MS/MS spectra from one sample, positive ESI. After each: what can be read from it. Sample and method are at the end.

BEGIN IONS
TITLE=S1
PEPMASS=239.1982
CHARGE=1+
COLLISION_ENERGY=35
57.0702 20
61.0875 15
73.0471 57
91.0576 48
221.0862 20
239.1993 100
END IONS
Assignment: Likely siloxane background ion. Confidence 0.95. RT = 2.7 min

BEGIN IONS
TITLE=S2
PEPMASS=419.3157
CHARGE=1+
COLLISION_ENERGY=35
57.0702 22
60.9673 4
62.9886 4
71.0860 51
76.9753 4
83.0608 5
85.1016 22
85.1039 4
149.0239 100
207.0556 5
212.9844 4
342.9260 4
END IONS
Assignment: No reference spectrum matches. Candidate ion formulas, none certain: C26H43O4+ (61% of fragment height). The first would be C26H42O4 as [M+H]+. Under C26H43O4+: fragments: 149.0239 C8H5O3+, 85.1016 C6H13+, 71.0860 C5H11+, 57.0702 C4H9+. RT = 2.7 min

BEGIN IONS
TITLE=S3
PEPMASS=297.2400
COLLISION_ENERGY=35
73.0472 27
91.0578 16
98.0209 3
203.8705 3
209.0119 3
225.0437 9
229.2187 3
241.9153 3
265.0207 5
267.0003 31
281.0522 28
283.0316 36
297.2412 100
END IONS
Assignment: The ion is C16H34NaO3+. Another ion of the same compound would help confirm this. Much of the strong signal is not assigned to this ion. The spectrum may be mixed. RT = 2.7 min

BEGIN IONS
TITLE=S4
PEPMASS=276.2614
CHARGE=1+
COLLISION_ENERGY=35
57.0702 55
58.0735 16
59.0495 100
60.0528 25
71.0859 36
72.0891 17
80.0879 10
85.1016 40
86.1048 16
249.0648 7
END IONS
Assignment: C16H35O3+; most likely C16H34O3 as [M+H]+. No structure assigned. The selected precursor is its M+1 isotope peak. Confidence 0.92. RT = 2.7 min

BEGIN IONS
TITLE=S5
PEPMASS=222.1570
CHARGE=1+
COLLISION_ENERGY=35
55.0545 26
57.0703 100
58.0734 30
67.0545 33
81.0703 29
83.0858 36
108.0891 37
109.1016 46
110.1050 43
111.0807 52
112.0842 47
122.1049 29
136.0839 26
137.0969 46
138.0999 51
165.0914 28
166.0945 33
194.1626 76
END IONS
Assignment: The ion is C14H21O2+. The selected precursor is its M+1 isotope peak. RT = 2.7 min

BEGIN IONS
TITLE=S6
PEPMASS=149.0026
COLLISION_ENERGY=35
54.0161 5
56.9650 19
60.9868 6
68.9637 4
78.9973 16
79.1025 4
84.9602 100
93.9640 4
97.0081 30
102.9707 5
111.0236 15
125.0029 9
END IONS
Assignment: Reads as calcium adduct ion (CaC5H5N2O+). Confidence 0.70. The spectrum may be mixed. RT = 2.7 min

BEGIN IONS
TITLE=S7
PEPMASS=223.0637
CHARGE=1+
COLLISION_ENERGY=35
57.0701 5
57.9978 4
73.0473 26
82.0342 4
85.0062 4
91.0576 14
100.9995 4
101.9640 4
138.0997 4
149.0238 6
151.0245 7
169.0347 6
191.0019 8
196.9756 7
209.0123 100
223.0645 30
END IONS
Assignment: Likely metal adduct ion. Confidence 0.55. RT = 2.7 min

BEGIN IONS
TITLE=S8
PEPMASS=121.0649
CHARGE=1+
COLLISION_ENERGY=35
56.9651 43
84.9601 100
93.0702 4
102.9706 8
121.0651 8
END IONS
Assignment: Best ion formula, uncertain: C8H9O+. This spectrum alone may not be enough to confirm it. Much of the strong signal is not assigned to this ion. The spectrum may be mixed. RT = 2.7 min

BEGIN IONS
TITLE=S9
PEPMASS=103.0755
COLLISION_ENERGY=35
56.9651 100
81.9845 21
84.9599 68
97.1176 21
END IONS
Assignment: C5H11O2+; most likely C5H10O2 as [M+H]+. No structure assigned. Much of the strong signal is not assigned to this ion. The spectrum may be mixed. RT = 2.7 min

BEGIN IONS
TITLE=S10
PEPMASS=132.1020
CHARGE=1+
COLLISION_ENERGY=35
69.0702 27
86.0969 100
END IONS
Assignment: Likely Isoleucine, CCC(C)C(N)C(=O)O or a close isomer (C6H13NO2, [M+H]+). Likely class: Carboxylic acids and derivatives. Confidence 0.83. RT = 2.7 min.
Assigned peaks: 86.0969 C5H12N+ loss of CH2O2; 69.0702 C5H9+ loss of CH5NO2
Chance of each structure for C6H13NO2 [M+H]+: Isoleucine, CCC(C)C(N)C(=O)O, p=83%; other, p=17%

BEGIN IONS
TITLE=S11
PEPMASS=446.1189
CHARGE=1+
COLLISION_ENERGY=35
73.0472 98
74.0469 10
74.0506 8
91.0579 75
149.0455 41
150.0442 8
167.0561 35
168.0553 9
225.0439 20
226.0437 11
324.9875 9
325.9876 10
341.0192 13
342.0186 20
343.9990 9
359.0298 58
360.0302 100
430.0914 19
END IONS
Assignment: Likely siloxane background ion. Confidence 0.95. RT = 2.7 min

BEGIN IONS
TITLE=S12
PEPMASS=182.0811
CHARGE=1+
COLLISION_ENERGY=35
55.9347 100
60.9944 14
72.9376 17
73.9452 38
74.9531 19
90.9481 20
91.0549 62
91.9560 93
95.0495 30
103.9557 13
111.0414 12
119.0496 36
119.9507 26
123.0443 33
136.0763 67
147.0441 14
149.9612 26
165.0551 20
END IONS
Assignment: The ion is C9H12NO3+. Much of the strong signal is not assigned to this ion. RT = 2.7 min

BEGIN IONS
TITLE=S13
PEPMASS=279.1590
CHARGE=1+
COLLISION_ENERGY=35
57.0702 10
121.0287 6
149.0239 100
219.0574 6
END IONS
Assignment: Likely Dibutyl phthalate, CCCCOC(=O)c1ccccc1C(=O)OCCCC or a close isomer (C16H22O4, [M+H]+). Confidence 0.82. RT = 2.7 min.
Assigned peaks: 149.0239 C8H5O3+; 121.0287 C7H5O2+; 57.0702 C4H9+
Chance of each structure for C16H22O4 [M+H]+: Dibutyl phthalate, CCCCOC(=O)c1ccccc1C(=O)OCCCC, p=82%; Diisobutyl phthalate, CC(C)COC(=O)c1ccccc1C(=O)OCC(C)C, p=6%; other, p=12%

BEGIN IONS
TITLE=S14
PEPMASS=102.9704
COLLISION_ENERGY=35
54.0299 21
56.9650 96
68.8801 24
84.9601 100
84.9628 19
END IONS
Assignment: Likely inorganic or metal-containing ion. Confidence 0.65. RT = 2.7 min

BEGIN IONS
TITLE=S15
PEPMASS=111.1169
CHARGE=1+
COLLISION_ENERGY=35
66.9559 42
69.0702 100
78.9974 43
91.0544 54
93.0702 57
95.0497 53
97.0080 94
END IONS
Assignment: The ion is C8H15+. Much of the strong signal is not assigned to this ion. RT = 2.7 min

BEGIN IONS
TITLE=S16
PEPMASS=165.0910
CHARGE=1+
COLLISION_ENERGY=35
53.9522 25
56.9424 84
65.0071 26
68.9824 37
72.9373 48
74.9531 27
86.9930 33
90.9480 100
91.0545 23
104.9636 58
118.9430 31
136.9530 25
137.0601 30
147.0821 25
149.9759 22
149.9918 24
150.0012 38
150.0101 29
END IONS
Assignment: Best ion formula, uncertain: C10H13O2+. Much of the strong signal is not assigned to this ion. RT = 2.7 min

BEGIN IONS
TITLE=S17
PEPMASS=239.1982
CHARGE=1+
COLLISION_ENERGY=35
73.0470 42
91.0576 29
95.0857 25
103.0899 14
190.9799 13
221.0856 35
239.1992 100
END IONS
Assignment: Likely siloxane background ion. Confidence 0.95. RT = 2.7 min

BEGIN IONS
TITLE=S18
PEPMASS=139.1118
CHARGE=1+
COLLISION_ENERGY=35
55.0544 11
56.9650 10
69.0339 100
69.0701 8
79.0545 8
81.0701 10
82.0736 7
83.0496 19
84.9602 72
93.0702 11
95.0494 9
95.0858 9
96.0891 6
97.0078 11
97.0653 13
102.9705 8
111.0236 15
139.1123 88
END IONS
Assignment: C9H15O+; most likely C9H14O as [M+H]+. No structure assigned. Confidence 0.84. RT = 2.7 min.
Assigned peaks: 139.1123 precursor; 97.0653 C6H9O+ loss of C3H6; 95.0858 C7H11+ loss of C2H4O; 95.0494 C6H7O+ loss of C3H8; 93.0702 C7H9+ loss of C2H6O; 83.0496 C5H7O+ loss of C4H8; 81.0701 C6H9+ loss of C3H6O; 79.0545 C6H7+ loss of C3H8O; 69.0701 C5H9+ loss of C4H6O; 69.0339 C4H5O+ loss of C5H10; 55.0544 C4H7+ loss of C5H8O
Chance of each structure for C9H14O [M+H]+: Isophorone, CC1=CC(=O)CC(C)(C)C1, p=49%; 3,4,5-trimethylcyclohex-2-en-1-one, CC1=CC(=O)CC(C)C1C, p=9%; 3,5-dimethylcyclohept-2-en-1-one, CC1=CC(=O)CCC(C)C1, p=5%; 5-ethyl-3-methylcyclohex-2-en-1-one, CCC1CC(=O)C=C(C)C1, p=5%; other, p=32%

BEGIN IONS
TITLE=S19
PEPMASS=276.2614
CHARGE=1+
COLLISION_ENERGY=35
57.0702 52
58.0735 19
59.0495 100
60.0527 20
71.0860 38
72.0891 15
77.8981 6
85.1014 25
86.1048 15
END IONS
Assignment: C16H35O3+; most likely C16H34O3 as [M+H]+. No structure assigned. The selected precursor is its M+1 isotope peak. Confidence 0.92. RT = 2.7 min

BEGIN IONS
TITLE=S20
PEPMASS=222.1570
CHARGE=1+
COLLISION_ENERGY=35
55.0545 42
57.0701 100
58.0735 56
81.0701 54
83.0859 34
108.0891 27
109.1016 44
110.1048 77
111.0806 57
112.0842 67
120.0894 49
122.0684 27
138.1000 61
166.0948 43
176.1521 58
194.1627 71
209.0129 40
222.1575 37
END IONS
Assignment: The ion is C14H21O2+. The selected precursor is its M+1 isotope peak. RT = 2.7 min

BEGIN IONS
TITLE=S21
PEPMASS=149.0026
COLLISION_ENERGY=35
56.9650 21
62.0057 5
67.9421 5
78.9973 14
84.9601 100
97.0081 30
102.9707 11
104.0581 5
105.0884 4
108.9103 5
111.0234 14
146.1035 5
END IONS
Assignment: Reads as calcium adduct ion (CaC5H5N2O+). Confidence 0.70. The spectrum may be mixed. RT = 2.8 min

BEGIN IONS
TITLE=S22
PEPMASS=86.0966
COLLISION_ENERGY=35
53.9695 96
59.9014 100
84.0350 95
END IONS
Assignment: Best ion formula, uncertain: C5H12N+. Much of the strong signal is not assigned to this ion. RT = 2.8 min

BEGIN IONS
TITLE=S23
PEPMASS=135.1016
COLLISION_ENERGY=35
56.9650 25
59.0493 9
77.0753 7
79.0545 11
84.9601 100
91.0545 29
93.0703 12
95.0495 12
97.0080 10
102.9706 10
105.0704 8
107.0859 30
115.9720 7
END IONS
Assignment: Best ion formula, uncertain: C6H15O3+. Much of the strong signal is not assigned to this ion. The spectrum may be mixed. RT = 2.8 min

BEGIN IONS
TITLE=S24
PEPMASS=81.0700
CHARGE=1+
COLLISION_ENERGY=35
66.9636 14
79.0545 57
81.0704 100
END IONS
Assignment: The ion is C6H9+. A better scan would help confirm this. RT = 2.8 min

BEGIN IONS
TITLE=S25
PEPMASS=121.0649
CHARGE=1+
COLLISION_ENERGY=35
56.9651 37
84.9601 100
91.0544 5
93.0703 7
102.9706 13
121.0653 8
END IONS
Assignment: Best ion formula, uncertain: C8H9O+. This spectrum alone may not be enough to confirm it. Much of the strong signal is not assigned to this ion. The spectrum may be mixed. RT = 2.8 min

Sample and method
Organism or sample type: Vibrio cholerae
Mass spectrometer: Thermo Fusion Orbitrap
Study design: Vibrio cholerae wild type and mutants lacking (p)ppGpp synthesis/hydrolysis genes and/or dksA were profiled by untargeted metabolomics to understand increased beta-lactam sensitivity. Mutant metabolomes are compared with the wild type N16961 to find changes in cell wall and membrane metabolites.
Method: rp pos
Strain: N16961 background
Material: bacterial cells
Sample: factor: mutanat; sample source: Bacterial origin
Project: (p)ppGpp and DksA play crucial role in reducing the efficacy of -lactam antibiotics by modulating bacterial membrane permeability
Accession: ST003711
